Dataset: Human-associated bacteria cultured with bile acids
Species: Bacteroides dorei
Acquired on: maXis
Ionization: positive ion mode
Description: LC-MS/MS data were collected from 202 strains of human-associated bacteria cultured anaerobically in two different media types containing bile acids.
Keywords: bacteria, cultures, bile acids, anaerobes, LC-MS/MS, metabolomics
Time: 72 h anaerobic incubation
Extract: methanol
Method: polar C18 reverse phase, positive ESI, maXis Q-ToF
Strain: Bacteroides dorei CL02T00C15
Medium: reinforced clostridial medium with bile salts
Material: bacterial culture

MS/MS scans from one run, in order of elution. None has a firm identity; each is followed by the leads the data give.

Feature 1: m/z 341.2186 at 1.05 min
84.0447 [264][C4H6NO+]  84.0808 [496][C5H10N+]  86.0963 [156][C5H12N+]  110.0717 [358][C5H8N3+]  112.0755 [129][C6H10NO+]  115.0843 [114]
116.0706 [320][C5H10NO2+]  127.0861 [143][C6H11N2O+]  129.1026 [999][C6H13N2O+]  130.0492 [170][C5H8NO3+]  130.0901 [181]  141.1015 [120][C7H13N2O+]
147.0748 [372]  147.1122 [125][C6H15N2O2+]  180.1134 [133][C9H14N3O+]  183.1486 [157][C10H19N2O+]  192.1071 [117]  197.1039 [133][C8H13N4O2+]
226.1537 [182][C11H20N3O2+]  244.1283 [601][C10H18N3O4+ (C6H11N lost)]  244.1664 [273][C11H22N3O3+ (C5H7NO lost)]  341.2171 [129][precursor]
Call: Tentative composition C16H29N4O4+.

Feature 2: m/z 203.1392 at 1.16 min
84.0808 [126][C5H10N+]  86.0963 [999][C5H12N+]  87.0990 [66]  107.0487 [35]  110.0714 [28]  119.0478 [31]
120.0794 [41]  129.1016 [25]  132.1018 [210][C6H14NO2+ (C3H5NO lost)]  140.0718 [25]  157.1292 [33]
Call: [M+H]+ of C9H18N2O3; a weak lead is Ala-Leu, CC(C)CC(NC(=O)C(C)N)C(=O)O or something close to it. Likely class: Carboxylic acids and derivatives.
Chance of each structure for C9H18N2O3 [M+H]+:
  Ala-Leu, CC(C)CC(NC(=O)C(C)N)C(=O)O 0.51
  Ala-Ile, CCC(C)C(NC(=O)C(C)N)C(=O)O 0.10
  something else 0.39

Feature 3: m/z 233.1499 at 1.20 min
84.0449 [74][C4H6NO+]  84.0808 [168][C5H10N+]  86.0608 [47][C4H8NO+]  86.0962 [999][C5H12N+]  87.1000 [56]  112.0208 [28]
113.0729 [58]  120.0793 [81]  121.0605 [28]  123.0590 [32]  125.0699 [30]  126.0923 [30]
126.1275 [78][C8H16N+]  129.1036 [28]  132.1019 [313][C6H14NO2+]  141.1375 [28]  142.1247 [57]  143.9885 [35]
148.1260 [30]  167.0904 [67]  187.1447 [175][C9H19N2O2+ (CH2O2 lost)]  190.1391 [31]
Call: C10H21N2O4+; most likely C10H20N2O4 as [M+H]+. No structure assigned. Likely class: Carboxylic acids and derivatives.

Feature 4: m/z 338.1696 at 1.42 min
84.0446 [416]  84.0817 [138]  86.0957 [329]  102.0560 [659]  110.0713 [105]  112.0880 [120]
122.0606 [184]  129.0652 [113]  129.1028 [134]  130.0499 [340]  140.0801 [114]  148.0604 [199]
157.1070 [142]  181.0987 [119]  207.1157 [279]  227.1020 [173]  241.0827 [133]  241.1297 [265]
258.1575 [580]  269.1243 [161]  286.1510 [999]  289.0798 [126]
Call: Fragments with one fitting formula: 130.0499 C5H8NO3+, 129.1028 C6H13N2O+, 129.0652 C5H9N2O2+, 122.0606 C7H8NO+, 86.0957 C5H12N+, 84.0817 C5H10N+, 84.0446 C4H6NO+. Formula: undetermined. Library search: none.

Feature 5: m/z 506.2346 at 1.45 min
86.0971 [190][C5H12N+]  102.0554 [161][C4H8NO2+]  116.0714 [256][C5H10NO2+]  129.1011 [147]  150.0911 [420][C9H12NO+]  164.1073 [155][C10H14NO+]
180.0640 [175]  182.1181 [262][C10H16NO2+]  210.0757 [221][C10H12NO4+]  216.1234 [792][C10H18NO4+]  217.1276 [230]  225.1241 [492][C11H17N2O3+]
230.1424 [326][C14H18N2O+•]  234.1329 [180][C10H20NO5+]  246.0936 [150][C5H16N3O8+]  279.1360 [999]  281.1533 [302][C19H21O2+]  307.1271 [642]
309.1443 [282][C15H21N2O5+]  319.1299 [160]  337.1429 [205]  422.1947 [404][C20H28N3O7+ (CH8O4 lost)]
Call: C21H36N3O11+; most likely C21H35N3O11 as [M+H]+. No structure assigned.
Chance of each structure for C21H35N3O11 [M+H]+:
  CC(C)C(NCC(=O)C(O)C(O)C(O)CO)C(=O)NC(CCC(=O)O)C(=O)N1CCCC1C(=O)O (in silico) 0.13
  something else 0.87

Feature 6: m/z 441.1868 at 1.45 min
84.0445 [144][C4H6NO+]  84.0814 [82][C5H10N+]  85.0282 [81][C4H5O2+]  86.0599 [78][C4H8NO+]  107.0500 [88][C7H7O+]  114.0544 [217][C5H8NO2+]
116.0703 [251][C5H10NO2+]  127.0850 [133]  129.1023 [251][C6H13N2O+]  136.0757 [279][C8H10NO+]  155.0805 [110]  242.1015 [153][C11H16NO5+]
244.1299 [144]  262.1093 [185][C17H14N2O+•]  263.1039 [103][C13H15N2O4+]  279.1318 [107]  280.1180 [999][C14H18NO5+]  281.1212 [163]
357.1439 [568][C19H21N2O5+ (CH8O4 lost)]  358.1508 [147][C16H24NO8+ (C4H5NO lost)]  405.1679 [465][C20H25N2O7+ (2 H2O lost)]  406.1671 [140]
Call: C20H29N2O9+; most likely C20H28N2O9 as [M+H]+. No structure assigned. Likely class: Carboxylic acids and derivatives.
Chance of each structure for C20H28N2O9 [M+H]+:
  O=C(CNC(Cc1ccc(O)cc1)C(=O)N1CCCC1C(=O)O)C(O)C(O)C(O)CO (in silico) 0.07
  O=C(O)C1CCCN1C(=O)C(Cc1ccc(O)cc1)NCC1(O)OC(CO)C(O)C1O (in silico) 0.06
  something else 0.87

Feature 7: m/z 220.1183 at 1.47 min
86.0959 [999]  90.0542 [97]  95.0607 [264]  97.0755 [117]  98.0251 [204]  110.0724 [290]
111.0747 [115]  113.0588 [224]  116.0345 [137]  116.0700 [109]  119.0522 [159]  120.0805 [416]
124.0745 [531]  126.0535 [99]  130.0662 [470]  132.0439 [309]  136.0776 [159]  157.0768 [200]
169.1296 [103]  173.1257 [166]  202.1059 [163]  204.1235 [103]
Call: [M+H]+ of C9H17NO5; best candidate, uncertain: pantothenic acid, CC(C)(CO)C(O)C(=O)NCCC(=O)O.

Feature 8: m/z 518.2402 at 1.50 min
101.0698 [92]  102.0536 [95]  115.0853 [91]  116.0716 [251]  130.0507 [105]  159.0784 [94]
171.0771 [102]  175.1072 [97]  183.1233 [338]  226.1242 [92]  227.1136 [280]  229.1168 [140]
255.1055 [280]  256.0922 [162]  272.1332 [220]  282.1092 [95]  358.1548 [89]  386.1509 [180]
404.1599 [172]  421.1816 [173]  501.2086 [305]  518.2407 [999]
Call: Fragments with one fitting formula: 130.0507 C5H8NO3+, 116.0716 C5H10NO2+. Formula: undetermined. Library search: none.

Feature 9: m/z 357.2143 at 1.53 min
84.0448 [124][C4H6NO+]  84.0809 [455][C5H10N+]  86.0598 [166][C4H8NO+]  86.0965 [378][C5H12N+]  101.0703 [81][C4H9N2O+]  110.0705 [170][C5H8N3+]
127.0860 [88][C6H11N2O+]  129.1026 [999][C6H13N2O+]  139.0876 [78]  147.0787 [177][C8H9N3+•]  166.0980 [86][C8H12N3O+]  183.1479 [201]
187.1071 [146][C8H15N2O3+]  189.0852 [177]  199.1788 [94]  211.1063 [79]  211.1441 [82][C11H19N2O2+]  216.1254 [110][C13H16N2O+•]
223.1267 [79]  240.1340 [249][C11H18N3O3+]  244.1261 [239]  258.1410 [75]
Call: [M+H]+ of C16H28N4O5; a weak lead is Ile-Pro-Gln, CCC(C)C(N)C(=O)N1CCCC1C(=O)NC(CCC(N)=O)C(=O)O or something close to it. This scan alone may not settle the call.
Chance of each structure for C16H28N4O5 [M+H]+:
  Ile-Pro-Gln, CCC(C)C(N)C(=O)N1CCCC1C(=O)NC(CCC(N)=O)C(=O)O 0.31
  Leu-Pro-Gln, CC(C)CC(N)C(=O)N1CCCC1C(=O)NC(CCC(N)=O)C(=O)O 0.16
  something else 0.53

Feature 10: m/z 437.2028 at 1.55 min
107.0499 [128][C7H7O+]  110.0697 [79]  114.0549 [121][C5H8NO2+]  116.0710 [221][C5H10NO2+]  129.1027 [93][C6H13N2O+]  136.0753 [644][C8H10NO+]
137.0783 [83]  138.0545 [80][C7H8NO2+]  178.0844 [83]  203.1041 [703]  204.1042 [144]  207.1139 [223][C11H15N2O2+]
214.0849 [137]  242.1003 [89]  262.1057 [142]  279.1309 [160][C9H19N4O6+]  280.1180 [999][C14H18NO5+]  281.1199 [80]
354.1795 [94]  357.1438 [422][C19H21N2O5+ (CH8N2O2 lost)]  405.1662 [412]  423.1749 [73]
Call: C20H29N4O7+; most likely C20H28N4O7 as [M+H]+. No structure assigned.

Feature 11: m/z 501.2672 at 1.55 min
84.0797 [175]  86.0614 [170]  86.0960 [301][C5H12N+]  87.0550 [187][C3H7N2O+]  116.0699 [250][C5H10NO2+]  129.1010 [201]
150.0903 [278][C7H10N4+•]  157.1324 [648]  185.1277 [654][C9H17N2O2+]  203.1031 [999]  212.1307 [164][C14H16N2+•]  213.0942 [184]
216.1236 [287]  230.1391 [617]  241.0821 [330]  279.1351 [506][C14H19N2O4+]  283.0925 [462][C12H15N2O6+]  300.1157 [226][C7H18N5O8+]
307.1294 [288][C15H19N2O5+]  309.1433 [162]  337.1429 [163][C19H19N3O3+•]  451.2203 [160]
Call: C21H37N6O8+; most likely C21H36N6O8 as [M+H]+. No structure assigned. Likely class: Polypeptides.

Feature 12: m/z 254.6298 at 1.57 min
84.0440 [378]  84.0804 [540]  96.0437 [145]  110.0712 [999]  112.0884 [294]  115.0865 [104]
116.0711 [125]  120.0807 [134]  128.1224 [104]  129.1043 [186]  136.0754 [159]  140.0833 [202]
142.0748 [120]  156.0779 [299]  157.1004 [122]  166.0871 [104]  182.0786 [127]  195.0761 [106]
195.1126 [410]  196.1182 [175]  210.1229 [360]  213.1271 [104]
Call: Formula: undetermined. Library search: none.

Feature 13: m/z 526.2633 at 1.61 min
86.0960 [179][C5H12N+]  110.0714 [981][C5H8N3+]  126.0557 [92][C6H8NO2+]  129.1014 [94][C6H13N2O+]  138.0665 [111][C6H8N3O+]  155.0824 [157][C7H11N2O2+]
156.0755 [212]  209.1007 [117]  214.0892 [123]  223.1617 [165]  227.1126 [999]  230.1410 [166][C12H16N5+]
244.1683 [108]  251.1475 [93]  280.1165 [93]  293.1551 [176]  341.2147 [100][C11H29N6O6+]  368.1993 [114]
409.2136 [127]  419.2043 [111][C19H27N6O5+]  437.2108 [150]  508.2481 [121]
Call: [M+H]+ of C22H35N7O8; a weak lead is CC(C)CC(NC(=O)CNC(=O)C(N)CCC(=O)O)C(=O)NC(Cc1cnc[nH]1)C(=O)NC(C)C(=O)O or something close to it. Likely class: Polypeptides.
Chance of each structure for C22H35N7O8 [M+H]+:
  CC(C)CC(NC(=O)CNC(=O)C(N)CCC(=O)O)C(=O)NC(Cc1cnc[nH]1)C(=O)NC(C)C(=O)O 0.12
  something else 0.88

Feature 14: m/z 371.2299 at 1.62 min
84.0418 [141]  84.0807 [623][C5H10N+]  86.0577 [154]  86.0963 [467][C5H12N+]  110.0713 [161][C5H8N3+]  116.0693 [170]
127.0870 [152][C6H11N2O+]  129.0658 [237][C5H9N2O2+]  129.1022 [444][C6H13N2O+]  130.0504 [128][C5H8NO3+]  130.0872 [999][C6H12NO2+]  139.0892 [152]
143.0822 [116][C6H11N2O2+]  147.1137 [637][C6H15N2O2+]  155.0816 [237][C7H11N2O2+]  192.0488 [103]  197.1282 [836][C10H17N2O2+]  198.1162 [101][C13H14N2+•]
234.1412 [126]  239.1155 [122][C12H17NO4+•]  328.1722 [103][C14H24N4O5+•]  371.2308 [938][precursor]
Call: Composition C17H31N4O5+; not identified further. This scan alone may not settle the call.

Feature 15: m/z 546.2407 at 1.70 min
84.0811 [107][C5H10N+]  86.0955 [215][C5H12N+]  102.0587 [113]  116.0711 [245][C5H10NO2+]  130.0488 [98]  134.0623 [106]
136.0741 [257][C6H8N4+•]  145.0971 [146][C6H13N2O2+]  157.0965 [396][C7H13N2O2+]  173.1288 [129][C8H17N2O2+]  185.0922 [359][C8H13N2O3+]  187.1087 [475][C8H15N2O3+]
197.1276 [118][C10H17N2O2+]  208.1133 [109][C15H14N+]  217.0841 [135][C11H11N3O2+•]  228.0998 [128]  235.0927 [731][C8H15N2O6+]  240.1326 [103]
279.1251 [131][C16H15N4O+]  296.1366 [99]  332.1452 [999][C13H22N3O7+]  333.1531 [181]
Call: Tentative composition C22H36N5O11+.

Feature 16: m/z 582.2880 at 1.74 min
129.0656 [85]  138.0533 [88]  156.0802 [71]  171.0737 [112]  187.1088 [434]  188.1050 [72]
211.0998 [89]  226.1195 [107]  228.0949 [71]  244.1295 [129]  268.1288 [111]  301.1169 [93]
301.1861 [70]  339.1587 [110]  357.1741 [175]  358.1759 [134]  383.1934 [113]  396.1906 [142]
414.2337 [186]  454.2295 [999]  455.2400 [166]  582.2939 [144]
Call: Fragments with one fitting formula: 156.0802 C11H10N+, 129.0656 C5H9N2O2+. Formula: undetermined. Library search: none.

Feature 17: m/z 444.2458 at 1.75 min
84.0821 [252]  86.0937 [200]  107.0499 [162][C7H7O+]  114.0548 [229][C5H8NO2+]  116.0697 [194]  121.0620 [145]
122.0608 [167][C7H8NO+]  136.0752 [142][C8H10NO+]  143.0812 [154][C6H11N2O2+]  143.1183 [207][C7H15N2O+]  157.0991 [170]  184.1071 [205][C8H14N3O2+]
187.0752 [214][C12H11O2+]  188.0895 [214]  212.1066 [175][C14H14NO+]  215.1393 [382][C10H19N2O3+]  221.1295 [186][C12H17N2O2+]  279.1334 [194][C14H19N2O4+]
280.1175 [999][C14H18NO5+]  357.1392 [258][C14H21N4O7+ (C5H13N lost)]  358.1521 [358]  405.1665 [315]
Call: C19H34N5O7+; most likely C19H33N5O7 as [M+H]+. No structure assigned. This scan alone may not settle the call.
Chance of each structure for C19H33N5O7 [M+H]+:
  CC(C)C(NC(=O)C1CCCN1C(=O)C(NC(=O)C(N)CCC(N)=O)C(C)O)C(=O)O (in silico) 0.10
  something else 0.90

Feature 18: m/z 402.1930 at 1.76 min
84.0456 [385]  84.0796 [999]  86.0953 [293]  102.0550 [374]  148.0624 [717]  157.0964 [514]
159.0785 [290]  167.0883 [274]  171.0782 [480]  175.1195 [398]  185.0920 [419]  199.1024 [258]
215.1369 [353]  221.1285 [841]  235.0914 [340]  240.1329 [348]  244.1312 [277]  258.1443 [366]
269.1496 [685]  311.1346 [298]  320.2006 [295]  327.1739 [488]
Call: Fragments with one fitting formula: 102.0550 C4H8NO2+. Formula: undetermined. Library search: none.

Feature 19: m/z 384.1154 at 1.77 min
84.0433 [147]  84.0793 [111]  86.0952 [77]  91.0547 [80][C7H7+]  119.0488 [107][C8H7O+]  127.0858 [97][C6H11N2O+]
129.0650 [94][C5H9N2O2+]  129.1035 [251]  136.0752 [685][C8H10NO+]  147.0459 [92]  162.0788 [126][C9H10N2O+•]  181.0953 [74]
188.0560 [76]  192.0465 [105]  206.0695 [82]  212.1022 [75][C9H14N3O3+]  215.1394 [222]  234.0642 [145][C11H10N2O4+•]
240.1385 [88]  252.0718 [999]  253.0743 [100]  286.1494 [128]
Call: [M+H]+ of C14H17N5O8, probably S-N6-succinyladenosine, O=C(O)CC(Nc1ncnc2c1ncn2C1OC(CO)C(O)C1O)C(=O)O. Likely class: Purine nucleosides.
Chance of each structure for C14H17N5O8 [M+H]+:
  S-N6-succinyladenosine, O=C(O)CC(Nc1ncnc2c1ncn2C1OC(CO)C(O)C1O)C(=O)O 0.79
  something else 0.21

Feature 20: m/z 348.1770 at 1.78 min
86.0592 [202][C4H8NO+]  86.0958 [581][C5H12N+]  110.0711 [999][C5H8N3+]  112.0887 [185]  120.0798 [518][C8H10N+]  129.0649 [536][C5H9N2O2+]
129.1020 [257][C6H13N2O+]  154.0494 [179][C7H8NO3+]  155.0431 [220]  156.0774 [304][C6H10N3O2+]  173.1290 [387][C8H17N2O2+]  189.0914 [179][C12H13O2+]
199.0727 [192]  207.0893 [194][C11H13NO3+•]  227.1079 [336]  235.0768 [173]  235.1153 [230]  244.1307 [204]
252.1086 [479][C9H18NO7+ (C5H8N2 lost)]  284.1643 [326]  291.1198 [202][C11H19N2O7+ (C3H7N lost)]  321.1358 [338]
Call: Tentative composition C14H26N3O7+. This scan alone may not settle the call.

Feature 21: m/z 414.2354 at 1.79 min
84.0814 [338][C5H10N+]  86.0971 [181][C5H12N+]  110.0725 [203]  120.0788 [490]  127.0858 [999][C6H11N2O+]  129.0662 [183][C5H9N2O2+]
129.1033 [631]  143.1174 [620][C7H15N2O+]  147.0768 [343][C5H11N2O3+]  155.0823 [989][C7H11N2O2+]  156.0819 [201]  171.0800 [184][C12H11O+]
171.1105 [213]  173.0927 [164][C7H13N2O3+]  187.1093 [756]  240.1439 [223][C9H22NO6+]  244.1281 [252][C10H18N3O4+]  245.1351 [183]
253.1159 [174][C10H15N5O3+•]  283.1898 [189]  286.1541 [345][C16H20N3O2+]  397.2268 [166]
Call: Tentative composition C18H32N5O6+. This scan alone may not settle the call.
Chance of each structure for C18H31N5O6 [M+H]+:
  CC(C)CC(NC(=O)CNC(=O)C1CCCN1)C(=O)NC(CCC(N)=O)C(=O)O 0.23
  something else 0.77

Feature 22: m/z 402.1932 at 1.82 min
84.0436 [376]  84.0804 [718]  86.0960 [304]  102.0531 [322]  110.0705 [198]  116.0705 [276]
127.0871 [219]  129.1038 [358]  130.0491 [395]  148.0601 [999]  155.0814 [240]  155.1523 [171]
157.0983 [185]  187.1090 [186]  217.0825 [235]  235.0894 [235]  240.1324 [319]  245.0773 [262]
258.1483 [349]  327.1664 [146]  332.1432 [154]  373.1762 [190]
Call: Fragments with one fitting formula: 130.0491 C5H8NO3+, 127.0871 C6H11N2O+, 116.0705 C5H10NO2+, 110.0705 C5H8N3+, 86.0960 C5H12N+, 84.0804 C5H10N+, 84.0436 C4H6NO+. Formula: undetermined. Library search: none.
